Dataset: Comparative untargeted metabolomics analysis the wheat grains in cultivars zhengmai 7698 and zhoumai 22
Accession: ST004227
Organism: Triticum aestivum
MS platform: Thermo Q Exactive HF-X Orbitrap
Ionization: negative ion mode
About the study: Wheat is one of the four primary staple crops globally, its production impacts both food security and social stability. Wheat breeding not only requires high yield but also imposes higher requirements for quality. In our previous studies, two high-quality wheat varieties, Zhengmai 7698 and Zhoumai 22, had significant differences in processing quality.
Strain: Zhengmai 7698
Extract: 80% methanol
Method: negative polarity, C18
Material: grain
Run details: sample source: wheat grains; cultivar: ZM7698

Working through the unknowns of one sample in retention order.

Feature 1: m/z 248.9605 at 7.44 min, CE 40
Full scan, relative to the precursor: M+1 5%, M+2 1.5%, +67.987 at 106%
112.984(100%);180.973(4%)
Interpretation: Likely salt cluster ion: C4O4F6Na-. (p = 0.97)

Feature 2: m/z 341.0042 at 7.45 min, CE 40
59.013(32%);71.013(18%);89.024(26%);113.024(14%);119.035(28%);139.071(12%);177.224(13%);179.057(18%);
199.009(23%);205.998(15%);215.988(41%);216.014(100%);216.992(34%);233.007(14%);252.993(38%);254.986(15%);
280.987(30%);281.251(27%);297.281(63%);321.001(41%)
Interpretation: No annotation. The spectrum may be mixed.

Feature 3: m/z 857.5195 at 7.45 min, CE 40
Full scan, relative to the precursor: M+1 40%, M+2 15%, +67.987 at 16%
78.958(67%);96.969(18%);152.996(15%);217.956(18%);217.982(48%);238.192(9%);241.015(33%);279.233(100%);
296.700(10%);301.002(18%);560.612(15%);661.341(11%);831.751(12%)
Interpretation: Ion formula probably C45H78O13P-. This scan alone may not settle the call.

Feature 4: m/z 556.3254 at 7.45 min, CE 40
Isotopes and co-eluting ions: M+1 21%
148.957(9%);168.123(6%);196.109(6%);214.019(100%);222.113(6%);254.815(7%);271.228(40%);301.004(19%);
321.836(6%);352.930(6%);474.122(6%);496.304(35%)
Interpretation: Composition C25H51NO10P-; not identified further. This scan alone may not settle the call.

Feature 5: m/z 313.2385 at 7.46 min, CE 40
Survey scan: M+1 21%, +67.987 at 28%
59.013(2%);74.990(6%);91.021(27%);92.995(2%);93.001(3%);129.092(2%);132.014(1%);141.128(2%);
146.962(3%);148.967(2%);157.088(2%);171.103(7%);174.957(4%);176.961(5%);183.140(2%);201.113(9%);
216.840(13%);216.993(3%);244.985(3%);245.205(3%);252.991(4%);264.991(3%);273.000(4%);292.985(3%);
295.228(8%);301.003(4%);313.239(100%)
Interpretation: Unassigned.

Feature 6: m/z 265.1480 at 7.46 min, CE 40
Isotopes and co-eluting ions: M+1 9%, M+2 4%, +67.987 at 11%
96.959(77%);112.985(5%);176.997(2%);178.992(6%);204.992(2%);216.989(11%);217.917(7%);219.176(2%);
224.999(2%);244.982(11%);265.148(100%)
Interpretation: Formula candidates: C12H25O4S- 0.27.

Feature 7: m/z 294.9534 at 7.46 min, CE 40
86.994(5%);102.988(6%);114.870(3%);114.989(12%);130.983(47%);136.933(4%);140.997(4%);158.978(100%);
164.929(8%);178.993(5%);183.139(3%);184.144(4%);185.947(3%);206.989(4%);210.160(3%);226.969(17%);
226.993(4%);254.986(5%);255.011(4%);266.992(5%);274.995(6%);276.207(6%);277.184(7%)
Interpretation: Reads as inorganic or metal-containing ion. (p = 0.80) The spectrum may be mixed.

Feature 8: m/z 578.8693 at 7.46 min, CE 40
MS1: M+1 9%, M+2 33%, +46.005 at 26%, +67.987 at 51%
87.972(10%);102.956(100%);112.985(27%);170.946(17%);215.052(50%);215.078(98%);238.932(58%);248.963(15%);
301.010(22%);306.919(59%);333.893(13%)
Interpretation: Reads as inorganic or metal-containing ion. (p = 0.80)

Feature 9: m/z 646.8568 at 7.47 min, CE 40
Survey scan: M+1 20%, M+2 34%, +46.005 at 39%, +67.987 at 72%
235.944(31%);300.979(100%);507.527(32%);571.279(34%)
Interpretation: Reads as inorganic or metal-containing ion. (p = 0.65)

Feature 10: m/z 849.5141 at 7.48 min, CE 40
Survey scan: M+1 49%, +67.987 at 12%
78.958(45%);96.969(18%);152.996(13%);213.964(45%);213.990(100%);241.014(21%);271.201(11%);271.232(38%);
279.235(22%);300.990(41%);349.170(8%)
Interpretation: Ion formula probably C43H78O14P-.

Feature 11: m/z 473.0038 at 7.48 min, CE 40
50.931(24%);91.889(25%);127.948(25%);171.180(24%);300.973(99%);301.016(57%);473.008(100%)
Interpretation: Reads as inorganic or metal-containing ion. (p = 0.65) The spectrum may be mixed.

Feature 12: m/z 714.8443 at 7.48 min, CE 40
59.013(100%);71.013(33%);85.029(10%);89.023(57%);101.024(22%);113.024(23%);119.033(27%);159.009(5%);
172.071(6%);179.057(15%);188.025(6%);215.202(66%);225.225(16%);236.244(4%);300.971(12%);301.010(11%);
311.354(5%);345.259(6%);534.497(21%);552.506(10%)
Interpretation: No confident match or formula. The spectrum may be mixed.

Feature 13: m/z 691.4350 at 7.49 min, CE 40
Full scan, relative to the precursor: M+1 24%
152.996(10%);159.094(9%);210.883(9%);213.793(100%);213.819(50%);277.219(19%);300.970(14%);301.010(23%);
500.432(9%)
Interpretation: Ion formula probably C39H64O8P-. Some main peaks are unassigned, so the spectrum may be mixed.

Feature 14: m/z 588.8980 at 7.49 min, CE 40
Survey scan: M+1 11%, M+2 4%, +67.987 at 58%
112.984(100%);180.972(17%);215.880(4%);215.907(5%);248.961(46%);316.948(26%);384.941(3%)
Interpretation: Reads as inorganic or metal-containing ion. (p = 0.80)

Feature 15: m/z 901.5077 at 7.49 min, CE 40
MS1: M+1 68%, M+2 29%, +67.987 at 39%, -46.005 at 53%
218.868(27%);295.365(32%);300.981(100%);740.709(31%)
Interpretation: Ion formula probably C46H78O15P-. This ion alone may not settle the call. (p = 0.72)

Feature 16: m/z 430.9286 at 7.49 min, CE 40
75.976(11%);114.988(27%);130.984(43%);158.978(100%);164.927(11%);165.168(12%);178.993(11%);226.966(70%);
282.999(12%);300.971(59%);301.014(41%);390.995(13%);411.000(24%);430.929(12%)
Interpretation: Reads as inorganic or metal-containing ion. (p = 0.80) The spectrum may be mixed.
